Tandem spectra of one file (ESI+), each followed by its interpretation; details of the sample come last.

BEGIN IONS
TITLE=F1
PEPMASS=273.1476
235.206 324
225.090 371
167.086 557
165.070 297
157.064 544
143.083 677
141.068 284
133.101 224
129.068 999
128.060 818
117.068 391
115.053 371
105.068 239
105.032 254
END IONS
Tentative composition C17H21O3+. Confidence 0.65. Elutes at 7.4 min.
Fragment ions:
  225.090 C15H13O2+ (loss of C2H8O)
  167.086 C13H11+
  157.064 C11H9O+
  143.083 C11H11+
  141.068 C11H9+
  133.101 C10H13+
  129.068 C10H9+
  117.068 C9H9+
  115.053 C9H7+
  105.068 C8H9+
  105.032 C7H5O+

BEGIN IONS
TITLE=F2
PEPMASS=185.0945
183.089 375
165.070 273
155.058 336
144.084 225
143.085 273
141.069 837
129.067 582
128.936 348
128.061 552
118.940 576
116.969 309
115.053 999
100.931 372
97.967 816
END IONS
Tentative composition C13H13O+. This scan alone may not settle the call. Much of the strong signal is not assigned to this ion. Elutes at 7.4 min.

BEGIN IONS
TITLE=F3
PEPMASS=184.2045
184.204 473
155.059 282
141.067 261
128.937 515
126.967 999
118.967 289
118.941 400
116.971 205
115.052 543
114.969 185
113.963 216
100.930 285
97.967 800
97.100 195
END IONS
By mass alone: 97.100 C7H13+. Elutes at 7.7 min.

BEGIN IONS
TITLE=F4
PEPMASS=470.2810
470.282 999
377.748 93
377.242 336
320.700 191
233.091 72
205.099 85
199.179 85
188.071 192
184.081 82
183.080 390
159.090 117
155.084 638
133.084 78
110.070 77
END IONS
No annotation. Elutes at 7.3 min.

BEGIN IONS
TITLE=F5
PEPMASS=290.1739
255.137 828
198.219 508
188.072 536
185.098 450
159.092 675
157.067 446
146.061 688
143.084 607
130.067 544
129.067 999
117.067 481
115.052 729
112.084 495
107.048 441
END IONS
Tentative composition C17H24NO3+. Elutes at 7.4 min.

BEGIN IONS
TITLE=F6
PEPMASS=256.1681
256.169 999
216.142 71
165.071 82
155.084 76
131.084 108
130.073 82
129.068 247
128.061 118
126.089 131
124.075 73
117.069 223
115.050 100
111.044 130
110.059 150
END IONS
Tentative composition C17H22NO+. Confidence 0.57. Elutes at 7.3 min.
Fragment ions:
  256.169 precursor
  155.084 C12H11+
  131.084 C10H11+
  129.068 C10H9+
  126.089 C7H12NO+
  124.075 C7H10NO+
  117.069 C9H9+
  110.059 C6H8NO+

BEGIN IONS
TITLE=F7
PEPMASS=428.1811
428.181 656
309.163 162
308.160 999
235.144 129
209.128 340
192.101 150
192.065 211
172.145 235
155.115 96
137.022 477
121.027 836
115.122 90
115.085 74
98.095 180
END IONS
Ion C22H26N3O6+, likely [M+H]+ of C22H25N3O6; structure open. Class: Benzene and substituted derivatives. Confidence 0.81. Elutes at 7.5 min.
Fragment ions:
  428.181 precursor
  192.101 C11H14NO2+
  192.065 C10H10NO3+
  155.115 C8H15N2O+
  137.022 C7H5O3+
  121.027 C7H5O2+
  115.122 C6H15N2+
  115.085 C5H11N2O+
  98.095 C6H12N+
Candidates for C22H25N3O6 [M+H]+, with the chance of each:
  0.20 CC1OC(c2cccc(O)c2O)=NC1C(=O)NCCCCNC(=O)c1ccccc1O (in silico)
  0.80 other

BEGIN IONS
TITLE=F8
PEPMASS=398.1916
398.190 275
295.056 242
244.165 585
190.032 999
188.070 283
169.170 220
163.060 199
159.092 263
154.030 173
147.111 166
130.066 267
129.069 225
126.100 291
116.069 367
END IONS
By mass alone: 169.170 C10H21N2+, 116.069 C5H10NO2+. Elutes at 7.5 min.

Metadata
Source: Photorhabdus
Acquired on: impact
Preparation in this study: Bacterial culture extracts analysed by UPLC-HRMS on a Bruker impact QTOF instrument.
Data set: Xenorhabdus Photorhabdus GoetheUni
